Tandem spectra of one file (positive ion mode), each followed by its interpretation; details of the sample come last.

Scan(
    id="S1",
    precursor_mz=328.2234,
    peaks=[(215.1384,999,"C10H19N2O3+"),(328.2238,251,"C16H30N3O4+ (precursor)"),(183.1494,140,"C10H19N2O+"),(216.1424,131),(211.1450,124,"C11H19N2O2+"),(229.1544,99,"C11H21N2O3+ (C5H9NO lost)"),(197.1260,90),(169.1351,57),(215.0963,51),(326.1769,51),(84.0814,38),(86.0965,36),(208.0334,32),(285.2810,32)]
)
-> [M+H]+ of C16H29N3O4; a weak lead is CCC(C)C(NC(=O)C1CCCN1C(=O)C(N)C(C)C)C(=O)O or something close to it. Elutes at 2.4 min.
Ranked candidates for C16H29N3O4 [M+H]+: Ile-Pro-Val, CCC(C)C(N)C(=O)N1CCCC1C(=O)NC(C(=O)O)C(C)C 28%; Leu-Pro-Val, CC(C)CC(N)C(=O)N1CCCC1C(=O)NC(C(=O)O)C(C)C 14%; Diprotin B, CC(C)CC(NC(=O)C1CCCN1C(=O)C(N)C(C)C)C(=O)O 8%; CCC(C)C(NC(=O)C1CCCN1C(=O)C(N)C(C)C)C(=O)O 6%; not listed 44%

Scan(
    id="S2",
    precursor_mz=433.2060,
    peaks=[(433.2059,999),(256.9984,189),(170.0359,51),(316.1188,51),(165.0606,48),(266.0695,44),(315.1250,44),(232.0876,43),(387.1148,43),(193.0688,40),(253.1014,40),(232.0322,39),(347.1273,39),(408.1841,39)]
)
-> No formula scored well. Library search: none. Elutes at 2.4 min.

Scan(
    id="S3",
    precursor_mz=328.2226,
    peaks=[(215.1390,999,"C10H19N2O3+"),(328.2249,352,"C16H30N3O4+ (precursor)"),(185.1651,215,"C10H21N2O+"),(183.1494,157,"C10H19N2O+"),(213.1587,131,"C11H21N2O2+"),(211.1474,125),(86.0963,121,"C5H12N+"),(216.1404,79),(229.1582,79),(326.1796,70),(326.2029,60),(217.1508,58),(197.1320,50,"C15H17+"),(84.0823,38)]
)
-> [M+H]+ of C16H29N3O4; a weak lead is Ile-Pro-Val, CCC(C)C(N)C(=O)N1CCCC1C(=O)NC(C(=O)O)C(C)C or something close to it. Elutes at 2.4 min.
Ranked candidates for C16H29N3O4 [M+H]+: Ile-Pro-Val, CCC(C)C(N)C(=O)N1CCCC1C(=O)NC(C(=O)O)C(C)C 14%; Leu-Pro-Val, CC(C)CC(N)C(=O)N1CCCC1C(=O)NC(C(=O)O)C(C)C 6%; Leu-Val-Pro, CC(C)CC(N)C(=O)NC(C(=O)N1CCCC1C(=O)O)C(C)C 3%; not listed 77%

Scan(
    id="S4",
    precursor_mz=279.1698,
    peaks=[(120.0798,999,"C8H10N+"),(103.0533,131,"C8H7+"),(121.0862,101,"C5H13O3+"),(279.1677,96,"C15H23N2O3+ (precursor)"),(83.0613,57,"C4H7N2+"),(118.0572,49),(132.0991,44),(86.0914,40),(175.0515,38),(105.0290,33),(107.0864,32),(193.0402,32),(128.0120,30),(181.1313,30)]
)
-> [M+H]+ of C15H22N2O3; a weak lead is 2-[[(2S)-2-amino-3-phenylpropanoyl]amino]hexanoic acid, CCCCC(NC(=O)C(N)Cc1ccccc1)C(=O)O or something close to it. Likely class: Carboxylic acids and derivatives. Elutes at 2.4 min.

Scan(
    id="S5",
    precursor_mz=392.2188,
    peaks=[(279.1340,999,"C14H19N2O4+"),(392.2147,448),(86.0962,253,"C5H12N+"),(185.1630,243),(211.1417,240),(280.1435,199,"C17H18N3O+"),(136.0722,160,"C3H10N3O3+"),(216.0887,144,"C12H12N2O2+•"),(131.0882,128),(390.2113,125),(156.0993,106),(165.0552,106,"C9H9O3+"),(189.0882,106,"C10H11N3O+•"),(327.1337,106)]
)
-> C20H30N3O5+; most likely C20H29N3O5 as [M+H]+. No structure assigned. A better scan would help confirm this. Elutes at 2.4 min.
Ranked candidates for C20H29N3O5 [M+H]+: Tyr-Pro-Ile, CCC(C)C(NC(=O)C1CCCN1C(=O)C(N)Cc1ccc(O)cc1)C(=O)O 25%; Tyr-Pro-Leu, CC(C)CC(NC(=O)C1CCCN1C(=O)C(N)Cc1ccc(O)cc1)C(=O)O 20%; not listed 55%

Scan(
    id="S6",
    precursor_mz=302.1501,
    peaks=[(159.0918,999,"C10H11N2+"),(132.0797,564,"C9H10N+"),(285.1232,396,"C16H17N2O3+ (NH3 lost)"),(158.0945,150),(114.0535,134),(131.0612,125,"C8H7N2+"),(130.0672,113),(144.0797,111,"C10H10N+"),(125.0731,104),(171.0806,95,"C12H11O+"),(84.0813,93,"C5H10N+"),(170.0602,91,"C11H8NO+"),(141.1137,84),(114.0938,79)]
)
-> Likely trp-pro, NC(Cc1c[nH]c2ccccc12)C(=O)N1CCCC1C(=O)O or a close isomer (C16H19N3O3, [M+H]+). Likely class: Carboxylic acids and derivatives. Elutes at 2.4 min.
Ranked candidates for C16H19N3O3 [M+H]+: trp-pro, NC(Cc1c[nH]c2ccccc12)C(=O)N1CCCC1C(=O)O 87%; not listed 13%

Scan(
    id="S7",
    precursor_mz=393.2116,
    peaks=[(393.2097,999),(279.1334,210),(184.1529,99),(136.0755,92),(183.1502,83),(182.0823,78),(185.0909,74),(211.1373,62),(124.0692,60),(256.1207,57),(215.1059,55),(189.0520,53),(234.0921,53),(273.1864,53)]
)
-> No formula scored well. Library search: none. Elutes at 2.4 min.

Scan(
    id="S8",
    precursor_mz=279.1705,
    peaks=[(86.0960,999,"C5H12N+"),(279.1715,342,"C15H23N2O3+ (precursor)"),(87.1000,127),(166.0884,104),(84.0798,46,"C5H10N+"),(120.0782,43),(116.0683,40),(173.0809,30),(129.0932,25),(221.1213,25),(172.0867,21),(277.1471,21),(152.0004,20),(277.0703,20)]
)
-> C15H23N2O3+; most likely C15H22N2O3 as [M+H]+. No structure assigned. Likely class: Carboxylic acids and derivatives. A better scan would help confirm this. Elutes at 2.4 min.

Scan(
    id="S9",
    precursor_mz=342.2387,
    peaks=[(229.1573,999),(86.0970,367,"C5H12N+"),(185.1650,281,"C10H21N2O+"),(342.2426,259),(213.1615,175),(230.1579,116),(231.1759,100),(136.0782,96),(162.0941,96),(245.1857,92,"C12H25N2O3+ (C5H7NO lost)"),(132.0679,82),(169.0734,76),(324.1429,76),(95.0504,70)]
)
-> C17H32N3O4+; most likely C17H31N3O4 as [M+H]+. No structure assigned. Elutes at 2.5 min.

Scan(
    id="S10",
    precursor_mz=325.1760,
    peaks=[(126.0915,999,"C7H12NO+"),(136.0776,317),(83.0858,251,"C6H11+"),(182.0786,235),(200.0925,152,"C9H14NO4+"),(137.0586,144,"C8H9O2+"),(164.0654,78),(183.0637,66),(84.0795,61),(144.0670,59),(122.0646,58),(127.0909,58),(129.0537,53,"C6H9O3+"),(271.1705,53)]
)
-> C16H25N2O5+; most likely C16H24N2O5 as [M+H]+. No structure assigned. A better scan would help confirm this. Elutes at 2.6 min.

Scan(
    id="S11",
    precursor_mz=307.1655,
    peaks=[(164.0695,999,"C9H10NO2+"),(136.0755,710,"C8H10NO+"),(138.0919,710,"C8H12NO+"),(182.0786,324),(152.0719,243),(123.0423,208),(126.0897,194),(261.1025,178),(307.1670,148,"C16H23N2O4+ (precursor)"),(291.1673,146),(122.0565,136),(166.0906,118),(191.0714,116,"C11H11O3+"),(124.0765,113,"C7H10NO+")]
)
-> Tentative composition C16H23N2O4+. A better scan would help confirm this. Elutes at 2.6 min.

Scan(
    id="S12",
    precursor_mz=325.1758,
    peaks=[(164.0698,999,"C9H10NO2+"),(182.0812,710,"C9H12NO3+"),(136.0750,650,"C8H10NO+"),(165.0726,144),(126.0914,136,"C7H12NO+"),(183.0837,122),(83.0844,102,"C6H11+"),(137.0760,59),(122.0612,49),(270.0573,40),(291.1472,27),(279.0806,24),(133.0888,24),(194.1008,22)]
)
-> C16H25N2O5+; most likely C16H24N2O5 as [M+H]+. No structure assigned. A better scan would help confirm this. Elutes at 2.6 min.

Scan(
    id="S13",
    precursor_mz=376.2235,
    peaks=[(263.1402,999,"C14H19N2O3+"),(264.1414,417),(376.2200,372,"C20H30N3O4+ (precursor)"),(183.1478,279,"C10H19N2O+"),(120.0798,252,"C8H10N+"),(229.1588,171,"C16H21O+"),(211.1454,93,"C11H19N2O2+"),(230.1559,79),(181.0416,78),(215.0670,74),(245.1279,69,"C14H17N2O2+"),(86.0986,66),(105.0667,65,"C3H9N2O2+"),(98.0585,59)]
)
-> Tentative composition C20H30N3O4+. Elutes at 2.6 min.
Ranked candidates for C20H29N3O4 [M+H]+: Ile-Pro-Phe, CCC(C)C(N)C(=O)N1CCCC1C(=O)NC(Cc1ccccc1)C(=O)O 21%; Phe-Pro-Ile, CCC(C)C(NC(=O)C1CCCN1C(=O)C(N)Cc1ccccc1)C(=O)O 11%; Leu-Pro-Phe, CC(C)CC(N)C(=O)N1CCCC1C(=O)NC(Cc1ccccc1)C(=O)O 11%; not listed 57%

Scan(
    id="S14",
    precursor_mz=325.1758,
    peaks=[(182.0808,999,"C9H12NO3+"),(164.0701,547,"C9H10NO2+"),(136.0752,126,"C8H10NO+"),(183.0832,77),(126.0909,51,"C7H12NO+"),(165.0731,40)]
)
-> C16H25N2O5+; most likely C16H24N2O5 as [M+H]+. No structure assigned. A better scan would help confirm this. Elutes at 2.6 min.

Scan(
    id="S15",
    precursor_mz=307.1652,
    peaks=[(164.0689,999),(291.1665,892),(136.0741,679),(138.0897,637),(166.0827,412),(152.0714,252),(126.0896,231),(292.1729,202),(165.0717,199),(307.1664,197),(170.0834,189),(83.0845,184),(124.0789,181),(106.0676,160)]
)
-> Tentative composition C16H23N2O4+. A better scan would help confirm this. Some main peaks are unassigned, so the spectrum may be mixed. Elutes at 2.6 min.

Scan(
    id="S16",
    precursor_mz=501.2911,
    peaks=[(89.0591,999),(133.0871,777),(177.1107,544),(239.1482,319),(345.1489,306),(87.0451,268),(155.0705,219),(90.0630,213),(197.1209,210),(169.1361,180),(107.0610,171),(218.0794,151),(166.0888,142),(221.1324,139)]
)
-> Tentative composition C22H45O12+. Elutes at 2.7 min.

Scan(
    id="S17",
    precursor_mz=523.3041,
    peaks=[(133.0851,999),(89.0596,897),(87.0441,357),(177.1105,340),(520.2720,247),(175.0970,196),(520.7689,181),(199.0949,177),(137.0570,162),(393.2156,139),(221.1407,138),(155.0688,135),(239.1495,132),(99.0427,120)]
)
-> Small ions: 89.0596 C4H9O2+, 87.0441 C4H7O2+. No formula scored well. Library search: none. Elutes at 2.7 min.

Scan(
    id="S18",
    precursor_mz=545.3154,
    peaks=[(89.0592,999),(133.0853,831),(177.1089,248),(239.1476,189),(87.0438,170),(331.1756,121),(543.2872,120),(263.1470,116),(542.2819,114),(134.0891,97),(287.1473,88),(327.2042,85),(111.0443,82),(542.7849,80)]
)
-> Small ions: 89.0592 C4H9O2+, 87.0438 C4H7O2+. No formula scored well. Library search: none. Elutes at 2.7 min.

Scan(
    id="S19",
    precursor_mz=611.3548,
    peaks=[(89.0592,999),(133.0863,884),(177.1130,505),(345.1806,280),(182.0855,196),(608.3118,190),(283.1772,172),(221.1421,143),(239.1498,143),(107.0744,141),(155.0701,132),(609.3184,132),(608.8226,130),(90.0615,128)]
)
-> Small ions: 133.0863 C6H13O3+, 89.0592 C4H9O2+. No formula scored well. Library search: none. Elutes at 2.7 min.

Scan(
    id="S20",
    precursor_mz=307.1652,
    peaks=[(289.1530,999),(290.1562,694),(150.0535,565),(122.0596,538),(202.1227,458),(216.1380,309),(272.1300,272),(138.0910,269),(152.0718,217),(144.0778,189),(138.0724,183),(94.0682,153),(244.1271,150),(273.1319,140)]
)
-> Tentative composition C16H23N2O4+. A better scan would help confirm this. Elutes at 2.8 min.

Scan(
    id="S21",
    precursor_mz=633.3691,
    peaks=[(133.0858,999,"C6H13O3+"),(89.0602,849,"C4H9O2+"),(344.1737,434),(177.1119,354,"C8H17O4+"),(285.1604,190),(343.1667,171,"C24H23O2+"),(87.0443,162,"C4H7O2+"),(345.1824,141,"C24H25O2+"),(630.3312,141),(157.0856,127,"C8H13O3+"),(136.0738,124),(194.0851,124),(319.1712,124,"C22H23O2+"),(316.1781,112)]
)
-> Tentatively COC(=O)CCOCCOCCOCCOCCOCCOCCOCCOCCOCCOCCOCCOCCO (C28H56O15, [M+H]+). Elutes at 2.8 min.
Ranked candidates for C28H56O15 [M+H]+: COC(=O)CCOCCOCCOCCOCCOCCOCCOCCOCCOCCOCCOCCOCCO 68%; not listed 32%

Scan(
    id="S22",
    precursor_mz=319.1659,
    peaks=[(148.0764,999,"C9H10NO+"),(166.0870,951,"C9H12NO2+"),(194.0806,896,"C10H12NO3+"),(196.0942,414),(150.0895,372),(83.0848,316,"C6H11+"),(304.1199,279),(257.1302,277),(106.0646,250,"C7H8N+"),(134.0612,242),(275.1757,232,"C16H23N2O2+ (CO2 lost)"),(178.0849,230,"C10H12NO2+"),(136.0738,217),(289.1622,211)]
)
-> C17H23N2O4+; most likely C17H22N2O4 as [M+H]+. No structure assigned. Elutes at 2.8 min.
Ranked candidates for C17H22N2O4 [M+H]+: CCc1c(Cc2[nH]c(C(=O)O)c(C)c2CC)[nH]c(C(=O)O)c1C 14%; not listed 86%

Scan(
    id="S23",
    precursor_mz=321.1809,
    peaks=[(168.1009,999,"C9H14NO2+"),(150.0910,710,"C9H12NO+"),(136.0760,704,"C8H10NO+"),(108.0797,625,"C7H10N+"),(126.0914,425,"C7H12NO+"),(178.0860,367,"C10H12NO2+"),(196.0956,358,"C10H14NO3+"),(303.1703,282,"C17H23N2O3+ (H2O lost)"),(275.1757,211,"C16H23N2O2+ (CH2O2 lost)"),(83.0861,209,"C6H11+"),(293.1865,187,"C16H25N2O3+ (CO lost)"),(321.1804,171,"C17H25N2O4+ (precursor)"),(148.0740,120),(179.0890,107)]
)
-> C17H25N2O4+; most likely C17H24N2O4 as [M+H]+. No structure assigned. A better scan would help confirm this. Elutes at 2.8 min.

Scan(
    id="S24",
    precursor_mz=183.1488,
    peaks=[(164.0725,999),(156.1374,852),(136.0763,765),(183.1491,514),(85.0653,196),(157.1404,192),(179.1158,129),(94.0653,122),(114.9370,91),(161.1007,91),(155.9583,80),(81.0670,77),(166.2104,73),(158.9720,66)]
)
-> Ion formula C10H19N2O+; adduct and structure open. A better scan would help confirm this. Some main peaks are unassigned, so the spectrum may be mixed. Elutes at 2.8 min.

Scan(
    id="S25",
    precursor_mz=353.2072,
    peaks=[(182.0812,999,"C9H12NO3+"),(164.0698,517,"C9H10NO2+"),(136.0754,286,"C8H10NO+"),(183.0842,86),(165.0734,72),(166.0842,33),(126.0891,25),(291.1719,23),(231.1454,22),(124.0759,22),(137.0766,22)]
)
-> Tentative composition C18H29N2O5+. Elutes at 2.8 min.

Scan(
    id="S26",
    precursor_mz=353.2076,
    peaks=[(164.0713,999,"C9H10NO2+"),(182.0815,969,"C9H12NO3+"),(136.0750,753,"C8H10NO+"),(166.0873,191),(183.0864,143),(137.0826,137,"C8H11NO+•"),(273.1567,116),(227.1336,102),(84.0666,93),(165.0959,93),(124.0715,91),(351.1438,91),(95.0824,89),(165.0680,86)]
)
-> Tentative composition C18H29N2O5+. Elutes at 2.9 min.
Ranked candidates for C18H28N2O5 [M+H]+: CC(C)(C)OC(=O)NC(C=CC(=O)OC1CCC1)CC1CCNC1=O 11%; Cc1cc(C)n(C)c(=O)c1C(=O)N(CC(C)C)C1COCC(O)C1O 5%; not listed 84%

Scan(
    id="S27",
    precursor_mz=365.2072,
    peaks=[(166.0858,999,"C9H12NO2+"),(291.1700,666,"C16H23N2O3+ (C3H6O2 lost)"),(273.1600,592,"C16H21N2O2+ (C3H8O3 lost)"),(238.1074,509,"C12H16NO4+"),(319.1650,408,"C17H23N2O4+ (C2H6O lost)"),(148.0751,322,"C9H10NO+"),(301.1541,320,"C17H21N2O3+ (C2H8O2 lost)"),(231.1491,198,"C14H19N2O+"),(194.0815,195,"C10H12NO3+"),(167.0879,115),(138.0911,110,"C8H12NO+"),(292.1731,105),(150.0551,100,"C8H8NO2+"),(274.1631,93)]
)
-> Tentative composition C19H29N2O5+. Elutes at 2.9 min.

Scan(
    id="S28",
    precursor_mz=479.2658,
    peaks=[(461.2510,999,"C26H37O7+ (H2O lost)"),(425.2298,581,"C26H33O5+ (3 H2O lost)"),(479.2639,445,"C26H39O8+ (precursor)"),(443.2393,348,"C26H35O6+ (2 H2O lost)"),(462.2628,324,"C26H38O7+•"),(265.1789,310,"C16H25O3+"),(247.1644,278),(407.2269,250),(433.2632,219),(419.2396,206,"C24H35O6+ (C2H4O2 lost)"),(345.2079,195,"C21H29O4+"),(383.2264,191),(99.0463,185),(401.2364,158)]
)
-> C26H39O8+; most likely C26H38O8 as [M+H]+. No structure assigned. A better scan would help confirm this. Elutes at 2.9 min.

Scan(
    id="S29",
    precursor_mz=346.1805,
    peaks=[(346.1801,999,"C23H24NO2+ (precursor)"),(246.1270,239,"C18H16N+"),(329.2140,36),(247.1326,21),(244.1126,17,"C18H14N+"),(168.0794,16),(323.1298,14),(273.1812,13),(167.0741,13),(83.0460,12),(330.1738,11),(334.1487,11),(344.2275,9),(108.9591,9)]
)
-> Tentative composition C23H24NO2+. Elutes at 3.0 min.
Ranked candidates: CC(=O)C=C(C)OCCc1ccccc1-c1c2ccccc2cc[n+]1C as [M]+ 5%; 3-ethoxypropanoyl(triphenyl)azanium, CCOCCC(=O)[N+](c1ccccc1)(c1ccccc1)c1ccccc1 as [M]+ 4%; Crisnatol, CC(CO)(CO)NCc1cc2c3ccccc3ccc2c2ccccc12 as [M+H]+ 3%; not listed 88%
